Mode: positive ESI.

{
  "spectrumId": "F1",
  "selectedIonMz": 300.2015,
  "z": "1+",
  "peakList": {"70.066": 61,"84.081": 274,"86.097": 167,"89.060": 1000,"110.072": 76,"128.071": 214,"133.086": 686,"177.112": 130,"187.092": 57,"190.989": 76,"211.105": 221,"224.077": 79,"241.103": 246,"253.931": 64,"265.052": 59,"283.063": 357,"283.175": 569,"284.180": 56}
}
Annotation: Ion formula probably C12H30NO7+. Retention time: 0.2 min.
Peak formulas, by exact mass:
- 283.175: C12H27O7+ loss of NH3
- 133.086: C6H13O3+ loss of C6H17NO4
- 89.060: C4H9O2+

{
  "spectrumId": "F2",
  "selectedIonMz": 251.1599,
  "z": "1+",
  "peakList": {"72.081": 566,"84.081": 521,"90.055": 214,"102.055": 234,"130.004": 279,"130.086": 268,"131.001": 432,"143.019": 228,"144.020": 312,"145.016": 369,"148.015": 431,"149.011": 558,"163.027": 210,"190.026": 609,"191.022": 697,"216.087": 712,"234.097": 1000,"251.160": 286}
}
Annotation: C10H23N2O5+; most likely C10H22N2O5 as [M+H]+. No structure assigned. Some main peaks are unassigned, so the spectrum may be mixed. Retention time: 0.2 min.

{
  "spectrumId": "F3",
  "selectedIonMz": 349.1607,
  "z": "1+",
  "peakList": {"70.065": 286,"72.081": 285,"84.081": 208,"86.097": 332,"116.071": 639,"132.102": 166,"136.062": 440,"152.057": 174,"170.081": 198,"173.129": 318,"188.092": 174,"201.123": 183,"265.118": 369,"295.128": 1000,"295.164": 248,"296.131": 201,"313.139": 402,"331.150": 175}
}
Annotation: C14H25N2O8+; most likely C14H24N2O8 as [M+H]+. No structure assigned. Retention time: 0.4 min.
Structure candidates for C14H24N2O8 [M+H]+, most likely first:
- 0.12 CC(NCC(=O)C(O)C(O)C(O)CO)C(=O)N1CCCC1C(=O)O (in silico)
- 0.88 other
Peak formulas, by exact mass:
- 331.150: C14H23N2O7+ loss of H2O
- 313.139: C14H21N2O6+ loss of 2 H2O
- 295.128: C14H19N2O5+ loss of 3 H2O
- 265.118: C13H17N2O4+ loss of CH8O4
- 201.123: C9H17N2O3+ loss of C5H8O5
- 188.092: C8H14NO4+ loss of C6H11NO4
- 173.129: C8H17N2O2+ loss of C6H8O6
- 170.081: C8H12NO3+ loss of C6H13NO5
- 132.102: C6H14NO2+
- 116.071: C5H10NO2+
- 86.097: C5H12N+
- 84.081: C5H10N+
- 72.081: C4H10N+
- 70.065: C4H8N+

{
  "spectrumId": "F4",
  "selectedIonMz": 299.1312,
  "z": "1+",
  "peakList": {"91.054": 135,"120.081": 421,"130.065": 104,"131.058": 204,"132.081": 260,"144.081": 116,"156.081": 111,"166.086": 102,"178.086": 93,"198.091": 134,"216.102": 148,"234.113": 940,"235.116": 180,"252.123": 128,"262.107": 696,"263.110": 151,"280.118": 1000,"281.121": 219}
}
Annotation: By mass alone: 156.081 C11H10N+, 144.081 C10H10N+, 132.081 C9H10N+, 130.065 C9H8N+, 120.081 C8H10N+, 91.054 C7H7+. Retention time: 0.5 min.

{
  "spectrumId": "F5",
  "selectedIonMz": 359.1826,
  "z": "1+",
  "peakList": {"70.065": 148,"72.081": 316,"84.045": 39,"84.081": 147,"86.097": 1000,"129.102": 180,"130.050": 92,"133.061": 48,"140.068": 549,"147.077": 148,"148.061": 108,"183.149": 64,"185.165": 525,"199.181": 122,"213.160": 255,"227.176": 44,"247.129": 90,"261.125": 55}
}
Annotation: Ion formula probably C17H23N6O3+. Another ion of the same compound would help confirm this. Retention time: 0.6 min.
Peak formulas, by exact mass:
- 261.125: C14H17N2O3+ loss of C3H6N4
- 183.149: C10H19N2O+ loss of C7H4N4O2
- 147.077: C5H11N2O3+
- 133.061: C4H9N2O3+
- 130.050: C5H8NO3+
- 129.102: C6H13N2O+
- 86.097: C5H12N+
- 84.081: C5H10N+
- 72.081: C4H10N+
- 70.065: C4H8N+

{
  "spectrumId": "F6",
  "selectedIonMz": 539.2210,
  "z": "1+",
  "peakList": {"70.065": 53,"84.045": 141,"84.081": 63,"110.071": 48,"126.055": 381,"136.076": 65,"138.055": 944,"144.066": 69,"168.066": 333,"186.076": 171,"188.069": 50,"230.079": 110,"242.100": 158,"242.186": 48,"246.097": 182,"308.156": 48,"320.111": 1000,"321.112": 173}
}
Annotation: By mass alone: 144.066 C6H10NO3+, 138.055 C7H8NO2+, 136.076 C8H10NO+, 126.055 C6H8NO2+, 84.081 C5H10N+, 84.045 C4H6NO+, 70.065 C4H8N+. Candidate ion formulas, none certain: C29H35N2O6S+, score 0.11. Retention time: 0.6 min.

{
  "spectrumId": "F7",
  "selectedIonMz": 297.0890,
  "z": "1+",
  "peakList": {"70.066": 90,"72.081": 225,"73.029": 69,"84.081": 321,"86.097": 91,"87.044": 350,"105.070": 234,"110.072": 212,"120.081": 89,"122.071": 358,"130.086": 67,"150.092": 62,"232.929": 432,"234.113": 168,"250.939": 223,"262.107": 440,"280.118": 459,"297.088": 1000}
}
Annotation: By mass alone: 130.086 C6H12NO2+, 120.081 C8H10N+, 105.070 C8H9+, 87.044 C4H7O2+, 86.097 C5H12N+, 84.081 C5H10N+, 73.029 C3H5O2+, 72.081 C4H10N+, 70.066 C4H8N+. Retention time: 0.9 min.

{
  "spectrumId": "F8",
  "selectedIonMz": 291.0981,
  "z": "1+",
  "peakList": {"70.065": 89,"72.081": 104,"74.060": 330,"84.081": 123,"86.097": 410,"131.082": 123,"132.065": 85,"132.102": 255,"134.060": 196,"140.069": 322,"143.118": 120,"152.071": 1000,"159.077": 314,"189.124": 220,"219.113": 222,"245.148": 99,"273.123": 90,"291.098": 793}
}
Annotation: Ion formula probably C14H15N2O5+. Retention time: 1.1 min.
Peak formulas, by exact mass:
- 291.098: C14H15N2O5+ (precursor)
- 219.113: C12H15N2O2+ loss of C2O3
- 159.077: C6H11N2O3+ loss of C8H4O2
- 152.071: C8H10NO2+ loss of C6H5NO3
- 134.060: C8H8NO+ loss of C6H7NO4
- 132.065: C5H10NO3+ loss of C9H5NO2
- 84.081: C5H10N+
- 74.060: C3H8NO+
- 72.081: C4H10N+
- 70.065: C4H8N+

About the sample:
Organism: Mus musculus
Mass spectrometer: Q Exactive
Study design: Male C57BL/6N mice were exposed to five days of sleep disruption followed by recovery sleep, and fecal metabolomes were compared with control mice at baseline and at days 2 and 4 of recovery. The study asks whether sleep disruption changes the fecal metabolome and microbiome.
Material: feces
Strain: C57BL/6N
Method: C18 UHPLC, Q Exactive, positive mode
Data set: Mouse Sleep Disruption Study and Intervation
Keywords: Sleep Disruption
